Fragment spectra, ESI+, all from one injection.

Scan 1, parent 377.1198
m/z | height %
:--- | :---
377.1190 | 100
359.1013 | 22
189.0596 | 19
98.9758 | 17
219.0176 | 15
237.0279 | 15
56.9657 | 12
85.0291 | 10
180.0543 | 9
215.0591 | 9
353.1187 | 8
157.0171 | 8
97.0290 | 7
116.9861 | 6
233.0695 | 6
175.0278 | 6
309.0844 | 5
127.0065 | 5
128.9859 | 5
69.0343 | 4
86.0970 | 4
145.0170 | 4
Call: By mass alone: 97.0290 C5H5O2+, 86.0970 C5H12N+, 85.0291 C4H5O2+. No confident formula. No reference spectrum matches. Collision energy 27.5.

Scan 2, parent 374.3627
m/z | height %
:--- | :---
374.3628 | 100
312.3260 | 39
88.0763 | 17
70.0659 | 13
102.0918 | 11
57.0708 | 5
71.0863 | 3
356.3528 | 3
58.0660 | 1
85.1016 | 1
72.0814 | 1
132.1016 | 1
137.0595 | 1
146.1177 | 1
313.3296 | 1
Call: Tentatively 2-[hexadecyl-[2-(2-hydroxyethoxy)ethyl]amino]ethanol, CCCCCCCCCCCCCCCCN(CCO)CCOCCO or a related isomer (C22H47NO3, [M+H]+). Collision energy 27.5.
Ranked candidates for C22H47NO3 [M+H]+: 2-[hexadecyl-[2-(2-hydroxyethoxy)ethyl]amino]ethanol, CCCCCCCCCCCCCCCCN(CCO)CCOCCO: 61%; something else: 39%
Fragment ions: 374.3628: C22H48NO3+ (precursor); 356.3528: C22H46NO2+; 312.3260: C20H42NO+; 102.0918: C5H12NO+; 88.0763: C4H10NO+; 71.0863: C5H11+; 70.0659: C4H8N+; 57.0708: C4H9+

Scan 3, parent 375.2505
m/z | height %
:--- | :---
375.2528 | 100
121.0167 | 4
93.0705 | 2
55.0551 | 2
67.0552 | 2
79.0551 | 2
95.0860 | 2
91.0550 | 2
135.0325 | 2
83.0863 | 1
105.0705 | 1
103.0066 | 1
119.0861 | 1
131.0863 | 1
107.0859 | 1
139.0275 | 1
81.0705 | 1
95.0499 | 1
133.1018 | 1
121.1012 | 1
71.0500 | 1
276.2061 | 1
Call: By mass alone: 133.1018 C10H13+, 131.0863 C10H11+, 121.1012 C9H13+, 119.0861 C9H11+, 107.0859 C8H11+, 105.0705 C8H9+, 95.0860 C7H11+, 95.0499 C6H7O+, 93.0705 C7H9+, 91.0550 C7H7+, 83.0863 C6H11+, 81.0705 C6H9+. No confident formula. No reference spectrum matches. Collision energy 27.5.

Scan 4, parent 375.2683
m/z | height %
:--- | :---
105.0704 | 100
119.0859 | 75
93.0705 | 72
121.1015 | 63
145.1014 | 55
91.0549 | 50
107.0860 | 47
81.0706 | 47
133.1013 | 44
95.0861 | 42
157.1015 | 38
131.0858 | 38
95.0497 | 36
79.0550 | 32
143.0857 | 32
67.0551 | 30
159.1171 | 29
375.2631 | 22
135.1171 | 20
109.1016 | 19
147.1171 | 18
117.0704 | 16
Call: Best ion formula, uncertain: C27H35O+. Collision energy 27.5.
Ranked candidates: 3-hydroxy-10'-apo-alpha-carotenal, CC(C=CC=O)=CC=CC=C(C)C=CC=C(C)C=CC1C(C)=CC(O)CC1(C)C as [M+H-H2O]+: 13%; CC(C=CC=O)=CC=CC=C(C)C=CC=C(C)C=CC1C(C)=CC=CC1(C)C as [M+H]+ (in silico): 9%; something else: 78%
Fragment ions: 159.1171: C12H15+; 157.1015: C12H13+; 147.1171: C11H15+; 145.1014: C11H13+; 143.0857: C11H11+; 135.1171: C10H15+; 133.1013: C10H13+; 131.0858: C10H11+; 121.1015: C9H13+; 119.0859: C9H11+; 117.0704: C9H9+; 109.1016: C8H13+; 107.0860: C8H11+; 105.0704: C8H9+; 95.0861: C7H11+; 95.0497: C6H7O+; 93.0705: C7H9+; 91.0549: C7H7+; 81.0706: C6H9+; 79.0550: C6H7+; 67.0551: C5H7+

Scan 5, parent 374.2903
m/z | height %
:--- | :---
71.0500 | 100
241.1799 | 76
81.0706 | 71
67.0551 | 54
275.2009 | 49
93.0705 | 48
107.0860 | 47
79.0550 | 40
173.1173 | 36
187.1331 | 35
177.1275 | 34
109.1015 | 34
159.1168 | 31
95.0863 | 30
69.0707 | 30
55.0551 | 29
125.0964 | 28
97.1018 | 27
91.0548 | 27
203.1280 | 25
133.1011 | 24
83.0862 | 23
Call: Likely formula C20H36O5 ([M+NH4]+, ion C20H40NO5+). Collision energy 27.5.
Fragment ions: 275.2009: C18H27O2+; 241.1799: C14H25O3+; 203.1280: C10H19O4+; 187.1331: C10H19O3+; 177.1275: C12H17O+; 173.1173: C9H17O3+; 159.1168: C12H15+; 133.1011: C10H13+; 125.0964: C8H13O+; 109.1015: C8H13+; 107.0860: C8H11+; 97.1018: C7H13+; 95.0863: C7H11+; 93.0705: C7H9+; 91.0548: C7H7+; 83.0862: C6H11+; 81.0706: C6H9+; 79.0550: C6H7+; 71.0500: C4H7O+; 69.0707: C5H9+; 67.0551: C5H7+; 55.0551: C4H7+

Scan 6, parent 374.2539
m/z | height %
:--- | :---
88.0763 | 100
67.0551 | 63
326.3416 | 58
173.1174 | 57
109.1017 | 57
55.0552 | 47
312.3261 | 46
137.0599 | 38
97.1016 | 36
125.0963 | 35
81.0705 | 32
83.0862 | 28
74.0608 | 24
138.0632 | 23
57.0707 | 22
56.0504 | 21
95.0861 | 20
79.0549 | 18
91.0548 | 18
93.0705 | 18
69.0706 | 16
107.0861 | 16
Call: Best ion formula, uncertain: C19H36NO6+. Collision energy 27.5.
Fragment ions: 173.1174: C9H17O3+; 137.0599: C8H9O2+; 125.0963: C8H13O+; 109.1017: C8H13+; 107.0861: C8H11+; 97.1016: C7H13+; 95.0861: C7H11+; 93.0705: C7H9+; 91.0548: C7H7+; 83.0862: C6H11+; 81.0705: C6H9+; 79.0549: C6H7+; 69.0706: C5H9+; 67.0551: C5H7+; 57.0707: C4H9+; 55.0552: C4H7+

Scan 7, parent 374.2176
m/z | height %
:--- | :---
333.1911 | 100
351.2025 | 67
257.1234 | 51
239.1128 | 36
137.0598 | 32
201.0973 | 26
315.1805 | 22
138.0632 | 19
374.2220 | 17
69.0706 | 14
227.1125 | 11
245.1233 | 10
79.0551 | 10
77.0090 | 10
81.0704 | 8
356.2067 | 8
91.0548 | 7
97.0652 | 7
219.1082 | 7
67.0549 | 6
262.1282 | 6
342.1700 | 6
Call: By mass alone: 97.0652 C6H9O+, 91.0548 C7H7+, 81.0704 C6H9+, 67.0549 C5H7+. No confident formula. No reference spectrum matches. Collision energy 27.5.

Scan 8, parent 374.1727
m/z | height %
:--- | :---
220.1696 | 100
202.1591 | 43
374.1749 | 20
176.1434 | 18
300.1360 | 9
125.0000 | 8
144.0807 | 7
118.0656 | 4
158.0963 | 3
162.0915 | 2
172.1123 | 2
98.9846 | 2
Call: By mass alone: 144.0807 C10H10N+. Ranked ion formulas (unconfirmed): C17H29NO6P+ (score 0.26, explains 91%). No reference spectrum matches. Collision energy 27.5.

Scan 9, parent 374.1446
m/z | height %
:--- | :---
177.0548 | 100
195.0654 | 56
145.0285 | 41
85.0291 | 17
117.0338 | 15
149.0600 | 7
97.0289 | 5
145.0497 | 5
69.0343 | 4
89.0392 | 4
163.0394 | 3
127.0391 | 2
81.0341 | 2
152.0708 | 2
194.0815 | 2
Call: Tentatively COc1cc(C=CC(=O)O)ccc1OC1OC(CO)C(O)C(O)C1O or a related isomer (C16H20O9, [M+NH4]+). Collision energy 27.5.
Ranked candidates for C16H20O9 [M+NH4]+: COc1cc(C=CC(=O)O)ccc1OC1OC(CO)C(O)C(O)C1O: 61%; Feruloyl Hexoside, COc1cc(C=CC(=O)OC2OC(CO)C(O)C(O)C2O)ccc1O: 12%; something else: 27%
Fragment ions: 195.0654: C10H11O4+; 177.0548: C10H9O3+; 149.0600: C9H9O2+; 145.0497: C6H9O4+; 145.0285: C9H5O2+; 117.0338: C8H5O+; 97.0289: C5H5O2+; 89.0392: C7H5+; 85.0291: C4H5O2+; 69.0343: C4H5O+

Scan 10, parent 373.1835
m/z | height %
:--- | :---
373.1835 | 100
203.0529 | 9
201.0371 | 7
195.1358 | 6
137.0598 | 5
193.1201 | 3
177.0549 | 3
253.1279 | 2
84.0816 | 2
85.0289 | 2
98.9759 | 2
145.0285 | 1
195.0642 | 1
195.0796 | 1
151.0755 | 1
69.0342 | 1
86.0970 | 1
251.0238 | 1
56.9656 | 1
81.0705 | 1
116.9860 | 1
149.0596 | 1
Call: Neutral losses: C6H12O6 to 193.1201. By mass alone: 86.0970 C5H12N+, 85.0289 C4H5O2+, 81.0705 C6H9+, 69.0342 C4H5O+. No confident formula. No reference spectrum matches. Collision energy 27.5.

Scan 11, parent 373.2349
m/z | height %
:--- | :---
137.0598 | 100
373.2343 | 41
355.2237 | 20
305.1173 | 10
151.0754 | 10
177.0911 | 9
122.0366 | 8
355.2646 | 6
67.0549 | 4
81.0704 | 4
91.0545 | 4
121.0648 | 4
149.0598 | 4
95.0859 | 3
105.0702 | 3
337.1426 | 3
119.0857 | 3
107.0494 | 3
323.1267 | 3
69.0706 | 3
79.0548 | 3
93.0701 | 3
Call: Likely formula C21H34O4 ([M+Na]+, ion C21H34NaO4+). Collision energy 27.5.
Fragment ions: 373.2343: C21H34NaO4+ (precursor); 177.0911: C11H13O2+; 151.0754: C9H11O2+; 137.0598: C8H9O2+; 121.0648: C8H9O+; 91.0545: C7H7+; 81.0704: C6H9+; 67.0549: C5H7+

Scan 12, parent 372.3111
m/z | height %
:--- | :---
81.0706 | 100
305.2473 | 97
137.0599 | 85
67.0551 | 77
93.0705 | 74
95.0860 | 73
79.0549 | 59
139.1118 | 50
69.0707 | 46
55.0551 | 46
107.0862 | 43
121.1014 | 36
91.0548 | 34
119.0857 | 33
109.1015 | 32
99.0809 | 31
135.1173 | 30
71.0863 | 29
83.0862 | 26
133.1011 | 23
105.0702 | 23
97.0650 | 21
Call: Likely formula C21H38O4 ([M+NH4]+, ion C21H42NO4+). Collision energy 27.5.
Fragment ions: 139.1118: C9H15O+; 137.0599: C8H9O2+; 135.1173: C10H15+; 133.1011: C10H13+; 121.1014: C9H13+; 119.0857: C9H11+; 109.1015: C8H13+; 107.0862: C8H11+; 105.0702: C8H9+; 99.0809: C6H11O+; 97.0650: C6H9O+; 95.0860: C7H11+; 93.0705: C7H9+; 91.0548: C7H7+; 83.0862: C6H11+; 81.0706: C6H9+; 79.0549: C6H7+; 71.0863: C5H11+; 69.0707: C5H9+; 67.0551: C5H7+; 55.0551: C4H7+

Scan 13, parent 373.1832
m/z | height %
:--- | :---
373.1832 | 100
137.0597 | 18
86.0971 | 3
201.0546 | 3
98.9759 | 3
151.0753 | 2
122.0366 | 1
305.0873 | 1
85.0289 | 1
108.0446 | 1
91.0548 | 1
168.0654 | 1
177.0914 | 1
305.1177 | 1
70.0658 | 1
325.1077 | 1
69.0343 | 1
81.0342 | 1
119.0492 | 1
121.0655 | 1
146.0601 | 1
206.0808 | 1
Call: By mass alone: 108.0446 C6H6NO+, 91.0548 C7H7+, 86.0971 C5H12N+, 85.0289 C4H5O2+, 70.0658 C4H8N+. No confident formula. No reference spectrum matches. Collision energy 27.5.

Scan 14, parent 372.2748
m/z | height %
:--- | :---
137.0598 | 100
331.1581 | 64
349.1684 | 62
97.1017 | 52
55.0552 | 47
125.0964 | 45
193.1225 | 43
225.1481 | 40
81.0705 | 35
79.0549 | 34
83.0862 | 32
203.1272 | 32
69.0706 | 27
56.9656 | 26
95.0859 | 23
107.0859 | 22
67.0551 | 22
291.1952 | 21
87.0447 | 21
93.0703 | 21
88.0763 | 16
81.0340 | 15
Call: Likely formula C20H34O5 ([M+NH4]+, ion C20H38NO5+). Collision energy 27.5.
Fragment ions: 193.1225: C12H17O2+; 137.0598: C8H9O2+; 125.0964: C8H13O+; 107.0859: C8H11+; 97.1017: C7H13+; 95.0859: C7H11+; 93.0703: C7H9+; 87.0447: C4H7O2+; 83.0862: C6H11+; 81.0705: C6H9+; 81.0340: C5H5O+; 79.0549: C6H7+; 69.0706: C5H9+; 67.0551: C5H7+; 55.0552: C4H7+

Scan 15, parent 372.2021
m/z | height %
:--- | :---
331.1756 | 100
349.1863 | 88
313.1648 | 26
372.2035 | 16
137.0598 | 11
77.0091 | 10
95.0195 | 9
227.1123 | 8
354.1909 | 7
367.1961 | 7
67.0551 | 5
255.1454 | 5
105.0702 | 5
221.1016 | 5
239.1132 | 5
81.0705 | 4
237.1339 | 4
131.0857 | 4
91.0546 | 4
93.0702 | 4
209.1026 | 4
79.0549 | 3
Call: Best ion formula, uncertain: C18H30NO7+. Collision energy 27.5.
Fragment ions: 372.2035: C18H30NO7+ (precursor); 331.1756: C16H27O7+; 313.1648: C16H25O6+; 255.1454: C10H23O7+; 239.1132: C9H19O7+; 237.1339: C10H21O6+; 227.1123: C8H19O7+; 137.0598: C8H9O2+; 105.0702: C8H9+; 81.0705: C6H9+; 67.0551: C5H7+

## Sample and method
Organism listed for the study: Boehmeria nivea
MS platform: Q Exactive
Study: Reference metabolome of Boehmeria nivea, several tissues, redundant spectra removed
